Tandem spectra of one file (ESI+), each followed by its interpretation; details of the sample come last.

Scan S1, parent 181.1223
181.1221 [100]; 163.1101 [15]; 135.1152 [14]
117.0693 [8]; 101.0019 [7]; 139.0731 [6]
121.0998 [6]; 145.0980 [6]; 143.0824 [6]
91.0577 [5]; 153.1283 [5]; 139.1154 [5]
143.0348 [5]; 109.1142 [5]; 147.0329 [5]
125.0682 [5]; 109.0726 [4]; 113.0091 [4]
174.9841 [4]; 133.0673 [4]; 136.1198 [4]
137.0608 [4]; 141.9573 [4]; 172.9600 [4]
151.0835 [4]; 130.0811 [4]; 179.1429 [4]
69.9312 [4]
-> Ion formula C11H17O2+; adduct and structure open. Retention time: 3.4 min.

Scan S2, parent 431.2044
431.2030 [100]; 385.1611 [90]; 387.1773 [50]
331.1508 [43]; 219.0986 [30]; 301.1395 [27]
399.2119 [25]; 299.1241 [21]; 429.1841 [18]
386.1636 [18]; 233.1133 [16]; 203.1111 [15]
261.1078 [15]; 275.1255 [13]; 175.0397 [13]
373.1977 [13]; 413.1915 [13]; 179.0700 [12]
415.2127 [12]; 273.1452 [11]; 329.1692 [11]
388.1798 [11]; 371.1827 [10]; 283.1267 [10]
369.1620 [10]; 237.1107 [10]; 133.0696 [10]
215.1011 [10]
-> Tentative composition C22H32NaO7+. This scan alone may not settle the call. Retention time: 3.9 min.
Peak formulas, by exact mass: 175.0397: C10H7O3+ | 179.0700: C10H11O3+ | 219.0986: C11H16NaO3+ | 233.1133: C12H18NaO3+ | 261.1078: C13H18NaO4+ | 299.1241: C16H20NaO4+ | 301.1395: C16H22NaO4+ | 329.1692: C18H26NaO4+ | 371.1827: C20H28NaO5+ loss of C2H4O2 | 385.1611: C20H26NaO6+ loss of C2H6O | 413.1915: C22H30NaO6+ loss of H2O | 431.2030: precursor

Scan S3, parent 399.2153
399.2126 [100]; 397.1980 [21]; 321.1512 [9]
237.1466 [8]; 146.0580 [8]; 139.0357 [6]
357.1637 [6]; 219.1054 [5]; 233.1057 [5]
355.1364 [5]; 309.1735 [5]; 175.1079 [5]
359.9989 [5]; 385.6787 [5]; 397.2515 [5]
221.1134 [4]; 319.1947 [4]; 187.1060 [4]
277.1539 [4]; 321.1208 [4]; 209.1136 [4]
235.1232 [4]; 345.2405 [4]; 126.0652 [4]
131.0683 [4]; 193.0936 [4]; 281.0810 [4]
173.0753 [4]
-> Tentative composition C22H32NaO5+. This scan alone may not settle the call. Retention time: 4.5 min.

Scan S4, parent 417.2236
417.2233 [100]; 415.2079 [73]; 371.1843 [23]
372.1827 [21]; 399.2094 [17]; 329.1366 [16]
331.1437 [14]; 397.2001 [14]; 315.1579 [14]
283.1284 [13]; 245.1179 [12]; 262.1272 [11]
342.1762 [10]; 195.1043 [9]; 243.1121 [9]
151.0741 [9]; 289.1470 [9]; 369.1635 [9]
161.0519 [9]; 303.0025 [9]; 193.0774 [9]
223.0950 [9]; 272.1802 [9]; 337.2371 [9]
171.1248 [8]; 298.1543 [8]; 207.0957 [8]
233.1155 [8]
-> Tentative composition C22H34NaO6+. This scan alone may not settle the call. Retention time: 5.1 min.

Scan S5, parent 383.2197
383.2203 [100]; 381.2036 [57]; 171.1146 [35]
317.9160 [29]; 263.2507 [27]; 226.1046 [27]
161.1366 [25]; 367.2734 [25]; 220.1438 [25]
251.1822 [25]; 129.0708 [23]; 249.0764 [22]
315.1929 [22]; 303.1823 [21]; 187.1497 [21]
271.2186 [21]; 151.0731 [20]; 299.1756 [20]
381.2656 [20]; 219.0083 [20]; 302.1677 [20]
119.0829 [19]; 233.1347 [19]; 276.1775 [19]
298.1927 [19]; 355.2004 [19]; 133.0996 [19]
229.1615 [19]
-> Ion formula C22H32NaO4+; adduct and structure open. This scan alone may not settle the call. Retention time: 6.4 min.

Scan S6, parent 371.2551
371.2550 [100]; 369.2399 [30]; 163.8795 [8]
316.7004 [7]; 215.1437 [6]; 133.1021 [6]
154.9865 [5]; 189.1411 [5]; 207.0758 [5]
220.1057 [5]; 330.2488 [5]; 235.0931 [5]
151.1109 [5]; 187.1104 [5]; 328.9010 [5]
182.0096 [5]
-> Tentative composition C24H35O3+. This scan alone may not settle the call. Retention time: 8.2 min.

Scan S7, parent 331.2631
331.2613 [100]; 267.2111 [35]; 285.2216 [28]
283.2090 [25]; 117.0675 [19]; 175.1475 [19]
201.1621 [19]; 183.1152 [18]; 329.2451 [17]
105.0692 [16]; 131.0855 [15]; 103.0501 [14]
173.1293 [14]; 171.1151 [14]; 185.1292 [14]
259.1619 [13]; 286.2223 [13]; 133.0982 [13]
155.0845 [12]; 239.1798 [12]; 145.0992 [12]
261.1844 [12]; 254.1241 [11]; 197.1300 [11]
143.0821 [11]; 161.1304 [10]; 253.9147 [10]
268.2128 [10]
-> Tentative composition C22H35O2+. Retention time: 8.3 min.

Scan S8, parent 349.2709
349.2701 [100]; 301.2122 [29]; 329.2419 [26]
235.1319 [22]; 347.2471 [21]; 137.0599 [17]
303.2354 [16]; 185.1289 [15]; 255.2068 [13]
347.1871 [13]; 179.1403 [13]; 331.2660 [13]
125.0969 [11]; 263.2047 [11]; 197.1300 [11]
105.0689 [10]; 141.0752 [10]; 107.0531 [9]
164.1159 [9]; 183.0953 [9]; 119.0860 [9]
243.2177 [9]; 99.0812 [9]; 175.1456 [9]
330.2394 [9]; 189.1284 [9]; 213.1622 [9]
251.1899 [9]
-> Tentative composition C22H37O3+. This scan alone may not settle the call. Retention time: 8.5 min.

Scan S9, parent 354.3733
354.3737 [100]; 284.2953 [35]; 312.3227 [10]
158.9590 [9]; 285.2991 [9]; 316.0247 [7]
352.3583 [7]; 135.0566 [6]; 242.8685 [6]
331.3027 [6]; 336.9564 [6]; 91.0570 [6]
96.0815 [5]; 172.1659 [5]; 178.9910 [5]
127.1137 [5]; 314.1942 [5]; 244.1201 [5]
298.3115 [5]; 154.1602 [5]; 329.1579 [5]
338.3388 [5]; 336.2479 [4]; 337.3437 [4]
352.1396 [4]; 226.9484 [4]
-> Tentative composition C23H48NO+. Retention time: 10.8 min.

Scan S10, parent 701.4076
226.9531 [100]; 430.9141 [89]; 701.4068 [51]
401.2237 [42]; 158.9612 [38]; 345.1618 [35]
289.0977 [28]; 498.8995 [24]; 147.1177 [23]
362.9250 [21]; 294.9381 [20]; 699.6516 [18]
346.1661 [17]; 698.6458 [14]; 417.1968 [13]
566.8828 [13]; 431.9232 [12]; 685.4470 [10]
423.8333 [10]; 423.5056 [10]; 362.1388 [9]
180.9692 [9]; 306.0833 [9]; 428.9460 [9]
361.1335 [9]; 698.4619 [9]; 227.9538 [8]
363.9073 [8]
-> Tentative composition C42H63KO4P+. This ion alone may not settle the call. Much of the strong signal is not assigned to this ion. Retention time: 12.2 min.

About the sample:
Species: Cyanobacteria
Mass spectrometer: maXis
Preparation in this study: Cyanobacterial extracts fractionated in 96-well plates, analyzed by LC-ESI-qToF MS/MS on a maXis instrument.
Method: LC-ESI-qToF MS/MS, maXis
Title: Cyanobacteria
Repository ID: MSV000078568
